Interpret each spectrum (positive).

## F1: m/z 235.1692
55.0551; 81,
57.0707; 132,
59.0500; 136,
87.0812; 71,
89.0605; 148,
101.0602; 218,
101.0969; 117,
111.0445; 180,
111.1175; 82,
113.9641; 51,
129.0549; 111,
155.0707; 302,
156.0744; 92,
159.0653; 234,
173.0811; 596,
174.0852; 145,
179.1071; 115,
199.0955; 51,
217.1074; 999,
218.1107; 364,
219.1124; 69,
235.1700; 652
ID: Best ion formula, uncertain: C15H23O2+. This spectrum alone may not be enough to confirm it. Some main peaks are unassigned, so the spectrum may be mixed. The spectrum may be mixed. RT = 21.1 min Energy setting: 30.

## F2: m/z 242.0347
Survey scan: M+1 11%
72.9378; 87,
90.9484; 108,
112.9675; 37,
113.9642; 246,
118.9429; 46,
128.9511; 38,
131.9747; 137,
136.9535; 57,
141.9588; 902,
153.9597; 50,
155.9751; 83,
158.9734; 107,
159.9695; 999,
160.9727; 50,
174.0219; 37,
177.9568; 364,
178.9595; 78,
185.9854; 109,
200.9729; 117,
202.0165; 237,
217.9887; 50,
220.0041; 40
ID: Likely inorganic or metal-containing ion. RT = 21.3 min Energy setting: 30.

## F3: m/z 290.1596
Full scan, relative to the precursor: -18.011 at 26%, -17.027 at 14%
57.0707; 92 C4H9+,
69.0708; 837 C5H9+,
70.0739; 361,
71.0773; 104,
71.9237; 87,
97.1021; 120 C7H13+,
101.0600; 253 C5H9O2+,
109.0655; 170 C7H9O+,
109.1023; 88 C8H13+,
111.1173; 999 C8H15+,
112.1208; 916,
113.1242; 296,
123.0810; 95 C8H11O+,
127.0755; 182 C7H11O2+,
167.1069; 209 C10H15O2+,
169.0865; 839 C9H13O3+,
185.1181; 149 C10H17O3+,
201.1745; 104,
224.9274; 358,
226.9275; 159,
227.1279; 207 C12H19O4+ (loss of CH5NO2),
241.0907; 98
ID: Best ion formula, uncertain: C13H24NO6+. RT = 21.3 min Energy setting: 30.

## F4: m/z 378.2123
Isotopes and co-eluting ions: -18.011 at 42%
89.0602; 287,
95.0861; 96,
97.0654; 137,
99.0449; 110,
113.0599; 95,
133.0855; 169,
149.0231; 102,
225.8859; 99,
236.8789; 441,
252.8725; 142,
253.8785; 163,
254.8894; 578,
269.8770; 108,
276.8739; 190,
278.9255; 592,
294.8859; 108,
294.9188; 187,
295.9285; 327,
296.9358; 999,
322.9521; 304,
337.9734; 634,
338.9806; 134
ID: No confident formula. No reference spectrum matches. RT = 21.3 min Energy setting: 30.

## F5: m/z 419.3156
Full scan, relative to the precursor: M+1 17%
57.0707; 341 C4H9+,
71.0864; 951 C5H11+,
85.1018; 402 C6H13+,
87.9233; 207,
97.0654; 368 C6H9O+,
99.0448; 268 C5H7O2+,
113.0604; 216 C6H9O2+,
149.0240; 999 C8H5O3+,
251.9109; 262
ID: C26H43O4+; most likely C26H42O4 as [M+H]+. No structure assigned. Likely class: Benzene and substituted derivatives. RT = 21.4 min Energy setting: 30.
Ranked candidates for C26H42O4 [M+H]+: Diisononyl phthalate, CC(C)CCCCCCOC(=O)c1ccccc1C(=O)OCCCCCCC(C)C 30%; Bis(3,5,5-trimethylhexyl) phthalate, CC(CCOC(=O)c1ccccc1C(=O)OCCC(C)CC(C)(C)C)CC(C)(C)C 5%; bis(2,4-dimethylheptyl) benzene-1,2-dicarboxylate, CCCC(C)CC(C)COC(=O)c1ccccc1C(=O)OCC(C)CC(C)CCC 3%; not listed 62%

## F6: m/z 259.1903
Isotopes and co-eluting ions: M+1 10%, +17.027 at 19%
55.0549; 62 C4H7+,
57.0708; 242 C4H9+,
69.0706; 119 C5H9+,
101.0604; 580 C5H9O2+,
109.1019; 51 C8H13+,
111.0446; 527 C6H7O2+,
111.1177; 48 C8H15+,
111.9688; 60,
112.0478; 80,
113.0600; 119 C6H9O2+,
129.0551; 999 C6H9O3+,
133.9502; 111,
139.9638; 147,
147.0654; 843 C6H11O4+,
157.9740; 189,
171.1009; 102,
174.9853; 676,
175.9624; 72,
176.9597; 202,
185.1180; 192 C10H17O3+ (loss of C4H10O),
217.0325; 82,
236.9497; 57
ID: C14H27O4+; most likely C14H26O4 as [M+H]+. No structure assigned. Likely class: Fatty Acyls. RT = 21.4 min Energy setting: 30.
Ranked candidates for C14H26O4 [M+H]+: dibutyladipate, CCCCOC(=O)CCCCC(=O)OCCCC 30%; Diisobutyl adipate, CC(C)COC(=O)CCCCC(=O)OCC(C)C 19%; not listed 51%

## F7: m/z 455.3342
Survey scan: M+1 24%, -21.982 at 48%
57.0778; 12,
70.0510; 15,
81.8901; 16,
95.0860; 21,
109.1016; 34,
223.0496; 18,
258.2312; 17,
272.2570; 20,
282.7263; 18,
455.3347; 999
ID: Ion formula C24H48NaO6+; adduct and structure open. This ion alone may not settle the call. RT = 21.5 min Energy setting: 30.

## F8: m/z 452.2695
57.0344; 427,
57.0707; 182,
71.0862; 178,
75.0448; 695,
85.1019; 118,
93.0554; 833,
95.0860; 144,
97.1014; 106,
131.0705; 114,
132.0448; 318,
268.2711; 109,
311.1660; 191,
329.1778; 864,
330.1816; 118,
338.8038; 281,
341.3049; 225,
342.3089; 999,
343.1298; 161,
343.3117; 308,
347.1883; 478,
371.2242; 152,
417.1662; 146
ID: No confident formula. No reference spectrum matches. The spectrum may be mixed. RT = 21.5 min Energy setting: 30.

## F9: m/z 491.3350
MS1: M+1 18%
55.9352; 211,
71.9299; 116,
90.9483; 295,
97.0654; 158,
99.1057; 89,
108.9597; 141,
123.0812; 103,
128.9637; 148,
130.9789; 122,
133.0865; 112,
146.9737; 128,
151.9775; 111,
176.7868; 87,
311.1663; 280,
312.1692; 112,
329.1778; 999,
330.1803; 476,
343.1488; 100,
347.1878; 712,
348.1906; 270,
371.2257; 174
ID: No confident formula. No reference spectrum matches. RT = 21.5 min Energy setting: 30.

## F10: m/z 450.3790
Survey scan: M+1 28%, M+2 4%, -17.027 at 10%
57.0343; 163 C3H5O+,
57.0707; 175 C4H9+,
67.0551; 38,
69.0707; 32,
71.0863; 177 C5H11+,
75.0449; 271 C3H7O2+,
81.0707; 92 C6H9+,
83.0864; 85 C6H11+,
85.1020; 111 C6H13+,
95.0862; 159 C7H11+,
97.1018; 106 C7H13+,
109.1018; 133 C8H13+,
111.1173; 60 C8H15+,
123.1174; 67 C9H15+,
131.0706; 125 C6H11O3+,
137.1326; 42 C10H17+,
267.2683; 121,
285.2779; 30,
341.3053; 999 C21H41O3+,
342.3086; 245,
415.3422; 127 C24H47O5+ (loss of H2O + NH3),
416.3464; 34
ID: [M+NH4]+ of C24H48O6; a weak lead is 3-(2,3-Dihydroxypropoxy)-2-hydroxypropyl stearate, CCCCCCCCCCCCCCCCCC(=O)OCC(O)COCC(O)CO or something close to it. Likely class: Glycerolipids. RT = 21.5 min Energy setting: 30.
Ranked candidates for C24H48O6 [M+NH4]+: 3-(2,3-Dihydroxypropoxy)-2-hydroxypropyl stearate, CCCCCCCCCCCCCCCCCC(=O)OCC(O)COCC(O)CO 44%; CCCCCCCCCCCCCCCCCC(=O)OC(CO)COCC(O)CO 9%; CC(C)CCCCCCCCCCCCCCC(=O)OCC(O)COCC(O)CO 5%; [2-(2,3-dihydroxypropoxy)-3-hydroxypropyl] octadecanoate, CCCCCCCCCCCCCCCCCC(=O)OCC(CO)OCC(O)CO 3%; not listed 39%

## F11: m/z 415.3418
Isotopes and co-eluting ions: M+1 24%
57.0343; 673 C3H5O+,
57.0707; 541 C4H9+,
67.0551; 138 C5H7+,
69.0705; 169 C5H9+,
71.0863; 614 C5H11+,
75.0449; 999 C3H7O2+,
81.0707; 303 C6H9+,
83.0862; 173 C6H11+,
85.1020; 354 C6H13+,
95.0863; 598 C7H11+,
97.1019; 289 C7H13+,
101.0604; 61 C5H9O2+,
109.1020; 436 C8H13+,
111.1177; 142 C8H15+,
123.0803; 72 C8H11O+,
123.1170; 259 C9H15+,
131.0706; 186 C6H11O3+,
137.1326; 62 C10H17+,
163.1494; 63 C12H19+,
311.8865; 61,
322.3048; 70,
341.3079; 77
ID: C24H47O5+; most likely C24H46O5 as [M+H]+. No structure assigned. RT = 21.5 min Energy setting: 30.
Ranked candidates for C24H48O6 [M+H-H2O]+: 3-(2,3-Dihydroxypropoxy)-2-hydroxypropyl stearate, CCCCCCCCCCCCCCCCCC(=O)OCC(O)COCC(O)CO 11%; [2-(2,3-dihydroxypropoxy)-3-hydroxypropyl] octadecanoate, CCCCCCCCCCCCCCCCCC(=O)OCC(CO)OCC(O)CO 3%; not listed 86%

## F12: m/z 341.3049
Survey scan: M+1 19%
51.9453; 129,
57.0343; 233 C3H5O+,
57.0708; 706 C4H9+,
58.0661; 160,
59.9259; 118,
67.0549; 174 C5H7+,
69.0706; 190 C5H9+,
71.0863; 867 C5H11+,
81.0707; 205 C6H9+,
83.0859; 146 C6H11+,
85.1019; 440 C6H13+,
95.0862; 429 C7H11+,
97.1018; 343 C7H13+,
109.1021; 254 C8H13+,
111.1179; 166 C8H15+,
123.1174; 188 C9H15+,
131.9347; 179,
169.8506; 157,
189.8633; 165,
201.1165; 191,
341.3055; 999 C21H41O3+ precursor
ID: Probably MG 18:0, C21H42O4, as [M+H-H2O]+. RT = 21.5 min Energy setting: 30.

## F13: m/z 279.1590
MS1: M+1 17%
57.0708; 68 C4H9+,
135.9457; 54,
149.0237; 999 C8H5O3+,
150.0269; 89,
153.9562; 50,
179.0007; 40,
191.0704; 23,
209.0812; 33
ID: [M+H]+ of C16H22O4; a weak lead is Dibutyl phthalate, CCCCOC(=O)c1ccccc1C(=O)OCCCC or something close to it. RT = 21.6 min Energy setting: 30.
Ranked candidates for C16H22O4 [M+H]+: Dibutyl phthalate, CCCCOC(=O)c1ccccc1C(=O)OCCCC 54%; Diisobutyl phthalate, CC(C)COC(=O)c1ccccc1C(=O)OCC(C)C 11%; not listed 35%

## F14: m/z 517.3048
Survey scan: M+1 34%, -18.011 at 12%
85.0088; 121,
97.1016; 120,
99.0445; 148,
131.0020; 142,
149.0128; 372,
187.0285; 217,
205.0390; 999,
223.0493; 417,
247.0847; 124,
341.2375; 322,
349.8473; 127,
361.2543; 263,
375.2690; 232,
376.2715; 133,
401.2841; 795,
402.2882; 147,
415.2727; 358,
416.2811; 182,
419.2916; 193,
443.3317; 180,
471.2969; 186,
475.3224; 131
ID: No confident formula. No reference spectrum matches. RT = 21.6 min Energy setting: 30.

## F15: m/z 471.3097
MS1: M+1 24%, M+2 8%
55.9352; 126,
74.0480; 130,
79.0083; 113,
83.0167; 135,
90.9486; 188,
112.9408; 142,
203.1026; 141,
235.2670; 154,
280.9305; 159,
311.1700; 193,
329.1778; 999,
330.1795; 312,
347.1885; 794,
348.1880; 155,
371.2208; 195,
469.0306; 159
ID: Best ion formula, uncertain: C24H48KO6+. This ion alone may not settle the call. Some main peaks are unassigned, so the spectrum may be mixed. RT = 21.6 min Energy setting: 30.

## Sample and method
Organism listed for the study: Reticulitermes speratus
Instrument: Q Exactive
This injection: organism: Reticulitermes speratus; tissue: Queen food; isolate: QF_MT552
Repository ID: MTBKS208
